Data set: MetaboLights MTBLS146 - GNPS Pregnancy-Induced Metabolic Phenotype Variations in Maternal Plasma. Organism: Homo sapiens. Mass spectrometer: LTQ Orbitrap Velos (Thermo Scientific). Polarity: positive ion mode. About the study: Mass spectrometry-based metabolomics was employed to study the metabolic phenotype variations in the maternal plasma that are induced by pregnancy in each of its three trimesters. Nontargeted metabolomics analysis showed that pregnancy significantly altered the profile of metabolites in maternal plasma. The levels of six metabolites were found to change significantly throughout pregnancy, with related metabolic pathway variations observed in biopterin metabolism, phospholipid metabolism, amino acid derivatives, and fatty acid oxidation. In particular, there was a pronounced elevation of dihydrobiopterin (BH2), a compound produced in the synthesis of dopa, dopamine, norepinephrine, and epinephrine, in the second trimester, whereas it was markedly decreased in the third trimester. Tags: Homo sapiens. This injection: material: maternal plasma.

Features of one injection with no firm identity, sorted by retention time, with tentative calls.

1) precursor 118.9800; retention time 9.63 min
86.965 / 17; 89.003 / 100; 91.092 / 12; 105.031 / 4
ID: Reads as inorganic or metal-containing ion. This scan alone may not settle the call. (p = 0.78)

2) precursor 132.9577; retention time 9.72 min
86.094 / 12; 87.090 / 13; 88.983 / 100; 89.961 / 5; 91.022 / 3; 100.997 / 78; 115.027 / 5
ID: Reads as inorganic or metal-containing ion. This scan alone may not settle the call. (p = 0.67)

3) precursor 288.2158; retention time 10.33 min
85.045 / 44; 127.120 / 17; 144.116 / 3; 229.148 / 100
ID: Ion formula probably C15H30NO4+. This scan alone may not settle the call. Much of the strong signal is not assigned to this ion.

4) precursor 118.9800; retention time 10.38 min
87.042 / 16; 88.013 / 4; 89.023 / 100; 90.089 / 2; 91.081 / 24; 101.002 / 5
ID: Reads as inorganic or metal-containing ion. This scan alone may not settle the call. (p = 0.78)

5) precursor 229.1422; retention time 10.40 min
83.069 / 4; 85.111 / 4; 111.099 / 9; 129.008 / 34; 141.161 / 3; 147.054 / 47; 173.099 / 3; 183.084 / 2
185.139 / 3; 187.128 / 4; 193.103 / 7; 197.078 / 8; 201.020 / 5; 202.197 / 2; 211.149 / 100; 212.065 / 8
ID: Ion formula probably C12H21O4+. This scan alone may not settle the call. Much of the strong signal is not assigned to this ion.

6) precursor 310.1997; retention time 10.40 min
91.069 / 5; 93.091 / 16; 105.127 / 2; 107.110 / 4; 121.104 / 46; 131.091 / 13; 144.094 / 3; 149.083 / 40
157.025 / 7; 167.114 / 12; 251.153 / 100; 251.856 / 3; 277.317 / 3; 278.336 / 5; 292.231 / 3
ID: Ion formula probably C15H29NNaO4+. Another ion of the same compound would help confirm this. Much of the strong signal is not assigned to this ion.

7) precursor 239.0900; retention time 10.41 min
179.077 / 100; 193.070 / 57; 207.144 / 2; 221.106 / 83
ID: Ion formula probably C12H15O5+. This scan alone may not settle the call. Much of the strong signal is not assigned to this ion.

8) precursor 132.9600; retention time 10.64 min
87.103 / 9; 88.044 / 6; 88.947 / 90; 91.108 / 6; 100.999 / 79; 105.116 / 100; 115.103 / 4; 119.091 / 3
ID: Reads as inorganic or metal-containing ion. This scan alone may not settle the call. (p = 0.78)

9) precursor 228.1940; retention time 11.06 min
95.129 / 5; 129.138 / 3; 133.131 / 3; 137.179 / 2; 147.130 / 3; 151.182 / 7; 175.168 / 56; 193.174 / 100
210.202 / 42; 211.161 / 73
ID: Ion formula probably C13H26NO2+. This scan alone may not settle the call. Much of the strong signal is not assigned to this ion.

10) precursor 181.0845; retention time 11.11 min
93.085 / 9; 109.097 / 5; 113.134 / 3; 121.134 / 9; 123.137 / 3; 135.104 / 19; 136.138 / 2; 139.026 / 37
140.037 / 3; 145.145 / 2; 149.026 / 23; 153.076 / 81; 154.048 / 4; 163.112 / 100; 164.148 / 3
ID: Ion formula probably C10H13O3+. This scan alone may not settle the call. Much of the strong signal is not assigned to this ion.

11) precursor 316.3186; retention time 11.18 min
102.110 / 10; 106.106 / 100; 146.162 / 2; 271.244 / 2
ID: Ion formula probably C19H42NO2+. This scan alone may not settle the call. Much of the strong signal is not assigned to this ion.

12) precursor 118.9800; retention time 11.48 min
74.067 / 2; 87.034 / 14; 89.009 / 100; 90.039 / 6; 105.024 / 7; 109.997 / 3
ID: Reads as inorganic or metal-containing ion. This scan alone may not settle the call. (p = 0.78)

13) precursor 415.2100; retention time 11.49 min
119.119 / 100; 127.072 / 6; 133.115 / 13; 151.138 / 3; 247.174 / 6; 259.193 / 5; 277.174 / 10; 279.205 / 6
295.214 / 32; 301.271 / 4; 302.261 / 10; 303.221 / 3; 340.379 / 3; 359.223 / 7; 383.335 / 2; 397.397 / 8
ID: Ion formula probably C24H31O6+. This scan alone may not settle the call. Much of the strong signal is not assigned to this ion.

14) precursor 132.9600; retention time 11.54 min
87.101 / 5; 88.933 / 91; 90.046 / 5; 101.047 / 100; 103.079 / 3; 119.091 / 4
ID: Reads as inorganic or metal-containing ion. This scan alone may not settle the call. (p = 0.54)

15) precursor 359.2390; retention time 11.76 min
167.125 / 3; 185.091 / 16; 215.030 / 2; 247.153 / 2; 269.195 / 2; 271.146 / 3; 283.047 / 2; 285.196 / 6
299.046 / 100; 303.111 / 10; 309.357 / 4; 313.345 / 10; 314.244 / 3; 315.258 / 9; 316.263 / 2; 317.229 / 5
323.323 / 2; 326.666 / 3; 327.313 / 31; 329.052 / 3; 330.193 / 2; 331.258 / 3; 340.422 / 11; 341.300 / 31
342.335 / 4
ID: Reads as siloxane background ion. This scan alone may not settle the call. (p = 0.93)

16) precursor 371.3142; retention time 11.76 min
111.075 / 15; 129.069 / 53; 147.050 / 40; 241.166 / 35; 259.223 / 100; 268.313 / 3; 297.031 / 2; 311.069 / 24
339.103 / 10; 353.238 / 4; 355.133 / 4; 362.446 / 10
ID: Ion formula probably C22H43O4+. This scan alone may not settle the call. Much of the strong signal is not assigned to this ion.
